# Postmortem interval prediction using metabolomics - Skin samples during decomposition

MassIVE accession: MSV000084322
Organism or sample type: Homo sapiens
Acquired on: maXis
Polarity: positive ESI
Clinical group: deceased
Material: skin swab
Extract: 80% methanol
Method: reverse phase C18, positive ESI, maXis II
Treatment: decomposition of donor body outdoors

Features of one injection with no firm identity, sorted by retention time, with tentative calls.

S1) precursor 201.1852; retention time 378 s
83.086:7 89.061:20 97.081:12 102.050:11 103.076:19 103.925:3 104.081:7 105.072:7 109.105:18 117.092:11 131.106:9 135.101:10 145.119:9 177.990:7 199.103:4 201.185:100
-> Ion formula probably C12H25O2+.

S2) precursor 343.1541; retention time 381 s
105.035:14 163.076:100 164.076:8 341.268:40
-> [M+H]+ of C20H22O5, probably Di(propylene glycol) dibenzoate, CC(COCC(C)OC(=O)c1ccccc1)OC(=O)c1ccccc1. A better scan would help confirm this.
Ranked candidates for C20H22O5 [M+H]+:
  Di(propylene glycol) dibenzoate, CC(COCC(C)OC(=O)c1ccccc1)OC(=O)c1ccccc1, p=74%
  2-(2-benzoyloxypropoxy)propyl benzoate, CC(COC(=O)c1ccccc1)OCC(C)OC(=O)c1ccccc1, p=3%
  something else, p=23%
Peak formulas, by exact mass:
  163.076 C10H11O2+
  105.035 C7H5O+ benzoyl

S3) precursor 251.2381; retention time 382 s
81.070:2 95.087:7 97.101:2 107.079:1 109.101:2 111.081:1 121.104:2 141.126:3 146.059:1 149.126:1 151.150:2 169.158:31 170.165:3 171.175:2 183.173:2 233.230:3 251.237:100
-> Ion C17H31O+, likely [M+H]+ of C17H30O; structure open.
Ranked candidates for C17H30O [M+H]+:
  CCCCCCCCC(=O)C=CC1CCCCC1 (in silico), p=15%
  1,5-dicyclohexylpentan-3-one, O=C(CCC1CCCCC1)CCC1CCCCC1, p=3%
  something else, p=82%
Peak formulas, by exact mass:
  251.237 precursor
  183.173 C12H23O+ loss of C5H8
  171.175 C11H23O+ loss of C6H8
  169.158 C11H21O+ loss of C6H10
  151.150 C11H19+
  141.126 C9H17O+
  109.101 C8H13+
  97.101 C7H13+
  95.087 C7H11+
  81.070 C6H9+

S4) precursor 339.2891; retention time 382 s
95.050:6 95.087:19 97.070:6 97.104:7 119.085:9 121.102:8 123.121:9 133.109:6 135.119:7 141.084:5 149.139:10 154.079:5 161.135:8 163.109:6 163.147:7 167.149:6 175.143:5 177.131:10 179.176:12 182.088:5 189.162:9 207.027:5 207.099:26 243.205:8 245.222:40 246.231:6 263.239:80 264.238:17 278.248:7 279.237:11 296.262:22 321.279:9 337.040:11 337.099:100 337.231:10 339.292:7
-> The ion is C21H39O3+. Much of the strong signal is not assigned to this ion.

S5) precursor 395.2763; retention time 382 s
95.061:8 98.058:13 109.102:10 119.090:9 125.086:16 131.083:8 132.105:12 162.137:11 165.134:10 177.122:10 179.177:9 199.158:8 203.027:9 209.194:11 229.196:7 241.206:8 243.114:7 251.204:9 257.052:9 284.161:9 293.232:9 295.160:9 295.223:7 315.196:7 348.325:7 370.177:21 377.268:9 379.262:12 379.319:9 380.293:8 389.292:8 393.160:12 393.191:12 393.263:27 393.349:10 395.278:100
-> Ion formula probably C21H40NaO5+. This ion alone may not settle the call.

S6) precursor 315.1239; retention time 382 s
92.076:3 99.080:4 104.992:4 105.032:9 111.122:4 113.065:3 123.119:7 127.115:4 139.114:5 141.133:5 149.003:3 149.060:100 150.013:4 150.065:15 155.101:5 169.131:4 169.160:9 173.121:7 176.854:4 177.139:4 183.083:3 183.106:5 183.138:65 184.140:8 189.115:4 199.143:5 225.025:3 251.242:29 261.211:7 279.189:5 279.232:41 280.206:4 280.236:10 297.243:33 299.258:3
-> Tentatively Diethylene glycol dibenzoate, O=C(OCCOCCOC(=O)c1ccccc1)c1ccccc1 (C18H18O5, [M+H]+). Much of the strong signal is not assigned to this ion.

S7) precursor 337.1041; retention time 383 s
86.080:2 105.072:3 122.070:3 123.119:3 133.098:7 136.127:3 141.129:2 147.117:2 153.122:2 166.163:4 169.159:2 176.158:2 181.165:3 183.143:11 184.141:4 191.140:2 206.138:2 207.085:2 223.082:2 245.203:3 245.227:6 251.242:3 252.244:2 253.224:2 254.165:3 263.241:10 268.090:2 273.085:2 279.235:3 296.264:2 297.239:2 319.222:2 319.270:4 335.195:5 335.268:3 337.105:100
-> Ion formula probably C18H18NaO5+. This ion alone may not settle the call.

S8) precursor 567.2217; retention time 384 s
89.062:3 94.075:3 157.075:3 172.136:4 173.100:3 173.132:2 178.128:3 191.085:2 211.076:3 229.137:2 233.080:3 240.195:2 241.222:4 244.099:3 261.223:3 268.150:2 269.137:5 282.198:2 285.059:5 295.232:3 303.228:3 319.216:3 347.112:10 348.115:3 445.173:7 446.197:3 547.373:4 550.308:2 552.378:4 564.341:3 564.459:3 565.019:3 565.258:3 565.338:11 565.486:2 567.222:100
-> Ion formula probably C29H36NaO10+. A better scan would help confirm this.
